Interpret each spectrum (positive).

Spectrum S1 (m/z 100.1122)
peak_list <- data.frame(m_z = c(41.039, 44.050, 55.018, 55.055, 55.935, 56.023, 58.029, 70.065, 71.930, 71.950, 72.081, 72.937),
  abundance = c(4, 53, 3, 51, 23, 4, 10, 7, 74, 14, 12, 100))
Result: Ion C6H14N+, likely [M+H]+ of C6H13N; structure open. Some main peaks are unassigned, so the spectrum may be mixed.

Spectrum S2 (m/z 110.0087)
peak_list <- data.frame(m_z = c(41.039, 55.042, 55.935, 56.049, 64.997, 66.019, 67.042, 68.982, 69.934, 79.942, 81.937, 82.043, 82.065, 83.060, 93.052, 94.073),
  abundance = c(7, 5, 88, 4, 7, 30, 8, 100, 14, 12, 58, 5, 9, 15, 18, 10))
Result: Likely inorganic or metal-containing ion.

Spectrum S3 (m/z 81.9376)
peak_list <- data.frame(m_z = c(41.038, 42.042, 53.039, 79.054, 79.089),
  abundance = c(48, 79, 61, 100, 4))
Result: Unassigned.

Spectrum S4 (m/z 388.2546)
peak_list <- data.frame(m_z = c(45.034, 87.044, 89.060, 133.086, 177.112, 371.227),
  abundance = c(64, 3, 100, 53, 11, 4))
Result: Likely Octaethylene glycol, OCCOCCOCCOCCOCCOCCOCCOCCO (C16H34O9, [M+NH4]+). Class: Organooxygen compounds.
Peaks:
- 45.034 C2H5O+
- 89.060 C4H9O2+ (*CCOCCO)
- 133.086 C6H13O3+ (*CCOCCOCCO)
- 177.112 C8H17O4+ (*CCOCCOCCOCCO)
Ranked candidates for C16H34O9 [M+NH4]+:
- Octaethylene glycol, OCCOCCOCCOCCOCCOCCOCCOCCO: 0.87
- something else: 0.13

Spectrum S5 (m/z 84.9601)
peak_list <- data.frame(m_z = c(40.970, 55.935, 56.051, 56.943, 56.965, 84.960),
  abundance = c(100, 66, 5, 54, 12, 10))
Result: Likely inorganic or metal-containing ion.

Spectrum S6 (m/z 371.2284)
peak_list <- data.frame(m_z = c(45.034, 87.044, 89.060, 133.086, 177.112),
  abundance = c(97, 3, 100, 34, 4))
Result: Likely Octaethylene glycol, OCCOCCOCCOCCOCCOCCOCCOCCO (C16H34O9, [M+H]+). Class: Organooxygen compounds.
Peaks:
- 45.034 C2H5O+
- 89.060 C4H9O2+ (*CCOCCO)
- 133.086 C6H13O3+ (*CCOCCOCCO)
- 177.112 C8H17O4+ (*CCOCCOCCOCCO)
Ranked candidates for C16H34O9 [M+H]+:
- Octaethylene glycol, OCCOCCOCCOCCOCCOCCOCCOCCO: 0.85
- something else: 0.15

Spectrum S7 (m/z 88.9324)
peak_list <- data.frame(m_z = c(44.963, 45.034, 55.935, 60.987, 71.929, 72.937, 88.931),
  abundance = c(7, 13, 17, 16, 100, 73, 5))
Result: Likely inorganic or metal-containing ion.

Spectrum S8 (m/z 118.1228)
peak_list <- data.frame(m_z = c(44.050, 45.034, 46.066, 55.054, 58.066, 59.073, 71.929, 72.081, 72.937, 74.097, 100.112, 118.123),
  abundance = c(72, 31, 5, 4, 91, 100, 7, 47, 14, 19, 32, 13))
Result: Likely N,N-Diethylethanolamine, CCN(CC)CCO (C6H15NO, [M+H]+). Class: Organonitrogen compounds.
Peaks:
- 44.050 C2H6N+ (loss of C4H10O)
- 45.034 C2H5O+ (loss of C4H11N)
- 46.066 C2H8N+ (loss of C4H8O)
- 55.054 C4H7+ (loss of C2H9NO)
- 58.066 C3H8N+ (loss of C3H8O)
- 72.081 C4H10N+ (loss of C2H6O)
- 74.097 C4H12N+ (loss of C2H4O)
- 100.112 C6H14N+ (loss of H2O)
- 118.123 precursor
Ranked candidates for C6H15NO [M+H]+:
- N,N-Diethylethanolamine, CCN(CC)CCO: 0.80
- something else: 0.20

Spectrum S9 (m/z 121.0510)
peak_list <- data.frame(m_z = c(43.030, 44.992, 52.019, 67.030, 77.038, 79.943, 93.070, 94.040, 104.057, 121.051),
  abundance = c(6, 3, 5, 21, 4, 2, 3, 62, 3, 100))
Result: Likely Purine, c1ncc2nc[nH]c2n1 (C5H4N4, [M+H]+).
Peaks:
- 52.019 C3H2N+ (loss of C2H3N3)
- 67.030 C3H3N2+ (loss of C2H2N2)
- 94.040 C4H4N3+ (loss of HCN)
- 121.051 precursor
Ranked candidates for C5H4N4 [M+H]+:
- Purine, c1ncc2nc[nH]c2n1: 0.85
- something else: 0.15

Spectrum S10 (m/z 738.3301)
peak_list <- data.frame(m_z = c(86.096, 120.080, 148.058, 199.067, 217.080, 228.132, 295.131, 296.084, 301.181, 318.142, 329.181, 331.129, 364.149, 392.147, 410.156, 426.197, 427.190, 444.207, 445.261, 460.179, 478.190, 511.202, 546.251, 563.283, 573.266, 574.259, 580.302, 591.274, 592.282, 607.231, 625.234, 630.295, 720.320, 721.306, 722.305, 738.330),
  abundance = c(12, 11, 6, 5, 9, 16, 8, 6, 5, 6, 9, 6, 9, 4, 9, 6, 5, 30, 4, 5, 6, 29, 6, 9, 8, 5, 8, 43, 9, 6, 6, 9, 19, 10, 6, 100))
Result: Ion C32H48N7O13+, likely [M+H]+ of C32H47N7O13; structure open.
Peaks:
- 86.096 C5H12N+
- 120.080 C8H10N+
- 217.080 C6H11N5O4+•
- 228.132 C8H16N6O2+•
- 295.131 C17H17N3O2+•
- 296.084 C7H14N5O8+
- 318.142 C13H22N2O7+•
- 331.129 C17H19N2O5+
- 364.149 C17H22N3O6+
- 444.207 C17H34NO12+
- 445.261 C15H37N6O9+
- 460.179 C16H26N7O9+
- 478.190 C16H28N7O10+
- 546.251 C21H36N7O10+
- 563.283 C26H39N6O8+
- 592.282 C24H42N5O12+
- 625.234 C27H37N4O13+
- 720.320 C32H46N7O12+ (loss of H2O)
- 738.330 precursor
Ranked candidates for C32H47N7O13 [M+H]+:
- CCC(C)C(N)C(=O)NC(CC(N)=O)C(=O)NC(C(=O)NC(CC(=O)O)C(=O)NC(Cc1ccccc1)C(=O)NC(CCC(=O)O)C(=O)O)C(C)O (in silico): 0.08
- CC(C)CC(N)C(=O)NC(CC(N)=O)C(=O)NC(C(=O)NC(CC(=O)O)C(=O)NC(Cc1ccccc1)C(=O)NC(CCC(=O)O)C(=O)O)C(C)O (in silico): 0.04
- something else: 0.88

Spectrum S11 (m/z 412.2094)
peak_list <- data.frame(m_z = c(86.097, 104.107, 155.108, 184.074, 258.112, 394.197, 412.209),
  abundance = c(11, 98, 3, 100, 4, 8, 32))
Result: Tentatively the lipid LPC 9:1;O (C17H34NO8P, [M+H]+).
Peaks:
- 86.097 C5H12N+
- 104.107 C5H14NO+
- 184.074 C5H15NO4P+
- 412.209 precursor

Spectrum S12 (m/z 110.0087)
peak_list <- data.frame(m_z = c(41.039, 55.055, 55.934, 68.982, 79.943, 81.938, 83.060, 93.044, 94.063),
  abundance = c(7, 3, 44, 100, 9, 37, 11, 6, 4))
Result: Likely inorganic or metal-containing ion.

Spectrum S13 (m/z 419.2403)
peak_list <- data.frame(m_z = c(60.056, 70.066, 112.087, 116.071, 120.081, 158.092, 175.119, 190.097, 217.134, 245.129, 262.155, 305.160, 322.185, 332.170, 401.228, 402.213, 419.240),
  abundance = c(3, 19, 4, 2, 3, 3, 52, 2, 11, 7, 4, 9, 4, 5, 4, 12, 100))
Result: Likely prolylphenylalanylarginine, NC(N)=NCCCC(NC(=O)C(Cc1ccccc1)NC(=O)C1CCCN1)C(=O)O or a close isomer (C20H30N6O4, [M+H]+). Class: Polypeptides.
Peaks:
- 70.066 C4H8N+
- 112.087 C5H10N3+
- 116.071 C5H10NO2+
- 120.081 C8H10N+
- 158.092 C6H12N3O2+
- 175.119 C6H15N4O2+
- 217.134 C13H17N2O+
- 245.129 C14H17N2O2+
- 262.155 C14H20N3O2+
- 305.160 C15H21N4O3+
- 401.228 C20H29N6O3+ (loss of H2O)
- 402.213 C20H28N5O4+ (loss of NH3)
- 419.240 precursor
Ranked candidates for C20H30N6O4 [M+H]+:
- prolylphenylalanylarginine, NC(N)=NCCCC(NC(=O)C(Cc1ccccc1)NC(=O)C1CCCN1)C(=O)O: 0.76
- something else: 0.24

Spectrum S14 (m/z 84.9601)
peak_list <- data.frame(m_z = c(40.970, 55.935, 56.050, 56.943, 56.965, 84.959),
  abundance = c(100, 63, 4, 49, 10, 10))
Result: Likely inorganic or metal-containing ion.

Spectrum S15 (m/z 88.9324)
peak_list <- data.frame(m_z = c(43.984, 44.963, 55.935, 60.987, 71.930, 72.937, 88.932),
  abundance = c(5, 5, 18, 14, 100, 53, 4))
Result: Likely inorganic or metal-containing ion.

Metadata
Organism or sample type: Homo sapiens
Acquired on: 6545 Q-TOF LC/MS
This injection: dose: 50 uL injection
Project: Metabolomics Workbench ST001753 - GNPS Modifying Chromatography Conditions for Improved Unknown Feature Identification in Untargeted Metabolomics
Tags: GNPS
Accession: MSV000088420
